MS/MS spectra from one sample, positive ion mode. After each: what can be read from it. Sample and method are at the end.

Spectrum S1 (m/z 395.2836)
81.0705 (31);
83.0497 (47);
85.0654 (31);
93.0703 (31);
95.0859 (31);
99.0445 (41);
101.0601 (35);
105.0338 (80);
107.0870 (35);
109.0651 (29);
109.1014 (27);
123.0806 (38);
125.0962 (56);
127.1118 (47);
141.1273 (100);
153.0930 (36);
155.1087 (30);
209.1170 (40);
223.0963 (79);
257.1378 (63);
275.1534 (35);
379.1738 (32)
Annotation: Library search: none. Formula: undetermined. Small ions: 141.1273 C9H17O+, 127.1118 C8H15O+, 125.0962 C8H13O+, 123.0806 C8H11O+, 109.1014 C8H13+, 109.0651 C7H9O+, 101.0601 C5H9O2+, 99.0445 C5H7O2+, 95.0859 C7H11+, 93.0703 C7H9+, 85.0654 C5H9O+, 83.0497 C5H7O+, 81.0705 C6H9+. RT 3.7 min.

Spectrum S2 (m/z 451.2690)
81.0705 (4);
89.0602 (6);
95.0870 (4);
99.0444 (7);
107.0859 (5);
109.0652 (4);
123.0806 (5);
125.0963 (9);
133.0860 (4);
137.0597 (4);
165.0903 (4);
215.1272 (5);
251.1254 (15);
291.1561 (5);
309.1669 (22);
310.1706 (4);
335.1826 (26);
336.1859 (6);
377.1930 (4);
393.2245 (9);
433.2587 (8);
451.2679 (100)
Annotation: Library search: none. Formula: undetermined. Precursor loses H2O to 433.2587. Small ions: 125.0963 C8H13O+, 123.0806 C8H11O+, 109.0652 C7H9O+, 107.0859 C8H11+, 99.0444 C5H7O2+, 89.0602 C4H9O2+, 81.0705 C6H9+. Commonly read as 89.0602 (polyethylene glycol unit), though other structures fit. RT 3.7 min.

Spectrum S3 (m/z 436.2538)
83.0861 (39) "C6H11+";
97.1016 (27) "C7H13+";
107.0859 (8) "C8H11+";
111.0807 (27) "C7H11O+";
125.0962 (47) "C8H13O+";
139.0753 (7) "C8H11O2+";
157.0858 (22) "C8H13O3+";
171.1014 (13) "C9H15O3+";
175.0964 (53) "C8H15O4+";
189.1120 (58) "C9H17O4+";
213.1120 (72) "C11H17O4+";
214.1153 (11);
227.1276 (84) "C12H19O4+";
228.1310 (14);
231.1225 (98) "C11H19O5+";
232.1260 (14);
245.1382 (100) "C12H21O5+ (C8H17NO4 lost)";
246.1414 (16);
383.2060 (26) "C20H31O7+ (2 H2O + NH3 lost)";
384.2094 (8);
401.2167 (66) "C20H33O8+ (H2O + NH3 lost)";
402.2201 (20)
Annotation: Tentative composition C20H38NO9+. RT 3.8 min.

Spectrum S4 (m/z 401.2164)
79.0548 (9) "C6H7+";
81.0705 (10) "C6H9+";
83.0861 (100) "C6H11+";
93.0703 (14) "C7H9+";
95.0860 (9) "C7H11+";
97.1016 (63) "C7H13+";
99.0445 (12) "C5H7O2+";
107.0858 (20) "C8H11+";
111.0807 (52) "C7H11O+";
125.0962 (78) "C8H13O+";
129.0911 (11) "C7H13O2+";
135.0804 (10) "C9H11O+";
139.0755 (9) "C8H11O2+";
153.0910 (9) "C9H13O2+";
157.0859 (24) "C8H13O3+";
171.1016 (13) "C9H15O3+";
175.0965 (64) "C8H15O4+";
189.1120 (59) "C9H17O4+";
213.1120 (30) "C11H17O4+ (C9H16O4 lost)";
227.1276 (37) "C12H19O4+ (C8H14O4 lost)";
383.2052 (12) "C20H31O7+ (H2O lost)";
401.2153 (64) "precursor"
Annotation: Tentative composition C20H33O8+. RT 3.8 min.

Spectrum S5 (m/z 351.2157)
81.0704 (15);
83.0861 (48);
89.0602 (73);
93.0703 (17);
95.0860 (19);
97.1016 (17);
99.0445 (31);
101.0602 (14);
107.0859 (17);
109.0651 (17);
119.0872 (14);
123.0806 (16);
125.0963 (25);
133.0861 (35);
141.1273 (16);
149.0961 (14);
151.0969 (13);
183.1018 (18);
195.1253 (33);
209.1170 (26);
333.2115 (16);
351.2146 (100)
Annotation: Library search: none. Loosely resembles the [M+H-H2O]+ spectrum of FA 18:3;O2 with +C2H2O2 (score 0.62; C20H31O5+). Candidate ion formulas, none certain: C20H31O5+ (86% of fragment height). Small ions: 151.0969 C6H15O4+, 149.0961 C10H13O+, 125.0963 C8H13O+, 123.0806 C8H11O+, 109.0651 C7H9O+, 107.0859 C8H11+, 101.0602 C5H9O2+, 99.0445 C5H7O2+, 97.1016 C7H13+, 95.0860 C7H11+, 93.0703 C7H9+, 89.0602 C4H9O2+, 83.0861 C6H11+, 81.0704 C6H9+. Commonly read as 89.0602 (polyethylene glycol unit), though other structures fit. RT 3.8 min.

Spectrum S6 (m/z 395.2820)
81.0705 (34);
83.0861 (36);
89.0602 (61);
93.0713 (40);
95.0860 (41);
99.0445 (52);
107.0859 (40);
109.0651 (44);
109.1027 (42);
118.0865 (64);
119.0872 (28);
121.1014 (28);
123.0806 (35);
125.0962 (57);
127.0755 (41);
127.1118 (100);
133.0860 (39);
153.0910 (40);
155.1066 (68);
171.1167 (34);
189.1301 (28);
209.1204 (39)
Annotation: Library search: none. Formula: undetermined. Small ions: 171.1167 C13H15+, 155.1066 C9H15O2+, 127.1118 C8H15O+, 127.0755 C7H11O2+, 125.0962 C8H13O+, 123.0806 C8H11O+, 121.1014 C9H13+, 118.0865 C5H12NO2+, 109.0651 C7H9O+, 107.0859 C8H11+, 99.0445 C5H7O2+, 95.0860 C7H11+, 89.0602 C4H9O2+, 83.0861 C6H11+, 81.0705 C6H9+. Commonly read as 89.0602 (polyethylene glycol unit), though other structures fit. RT 3.8 min.

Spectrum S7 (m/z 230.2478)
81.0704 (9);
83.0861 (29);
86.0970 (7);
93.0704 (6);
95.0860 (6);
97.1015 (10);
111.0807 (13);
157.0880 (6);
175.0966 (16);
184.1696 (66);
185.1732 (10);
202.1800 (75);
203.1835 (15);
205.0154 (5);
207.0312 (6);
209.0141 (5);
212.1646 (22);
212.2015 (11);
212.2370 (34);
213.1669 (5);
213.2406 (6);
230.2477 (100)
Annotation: Likely formula C14H31NO ([M+H]+, ion C14H32NO+). Much of the strong signal is not assigned to this ion. RT 3.8 min.

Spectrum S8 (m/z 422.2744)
79.0548 (11) "C6H7+";
81.0704 (8) "C6H9+";
83.0860 (17) "C6H11+";
97.1016 (59) "C7H13+";
107.0858 (21) "C8H11+";
125.0962 (93) "C8H13O+";
126.0995 (9);
135.0804 (7) "C9H11O+";
143.1065 (13) "C8H15O2+";
153.0909 (10) "C9H13O2+";
171.1014 (14) "C9H15O3+";
189.1120 (94) "C9H17O4+";
190.1154 (10);
217.1432 (100) "C11H21O4+";
218.1467 (14);
227.1275 (41) "C12H19O4+ (C8H21NO4 lost)";
228.1310 (7);
245.1381 (98) "C12H21O5+ (C8H19NO3 lost)";
246.1414 (14);
369.2268 (25) "C20H33O6+ (2 H2O + NH3 lost)";
387.2375 (83) "C20H35O7+ (H2O + NH3 lost)";
388.2408 (24)
Annotation: Tentative composition C20H40NO8+. RT 3.8 min.

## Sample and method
Listed for the study as a whole: Homo sapiens, environmental samples
Acquired on: Orbitrap (Q-Exactive)
Study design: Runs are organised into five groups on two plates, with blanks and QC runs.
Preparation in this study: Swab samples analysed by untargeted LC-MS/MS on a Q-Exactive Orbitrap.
Material: swab
MassIVE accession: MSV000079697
